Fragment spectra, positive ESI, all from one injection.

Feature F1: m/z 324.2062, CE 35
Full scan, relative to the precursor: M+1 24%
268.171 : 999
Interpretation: Tentative composition C20H26N3O+. A better scan would help confirm this. Confidence 0.88. RT 7.8 min.
Assigned peaks: 268.171: C18H22NO+ (loss of C2H4N2)

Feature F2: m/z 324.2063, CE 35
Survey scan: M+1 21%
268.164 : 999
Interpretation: Tentative composition C20H26N3O+. A better scan would help confirm this. Some main peaks are unassigned, so the spectrum may be mixed. RT 7.8 min.

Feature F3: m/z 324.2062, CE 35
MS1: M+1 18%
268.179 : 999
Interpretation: Tentative composition C20H26N3O+. A better scan would help confirm this. RT 7.8 min.

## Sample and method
Listed for the study as a whole: Petroselinum crispum, blank sample
Acquired on: LTQ-FT (Thermo Fisher Scientific)
This injection: cultivar: Paramount; treatment: cultivation shelf grown; tissue: root; organism: Petroselinum crispum
Project: LC-MS analysis of parsley
Repository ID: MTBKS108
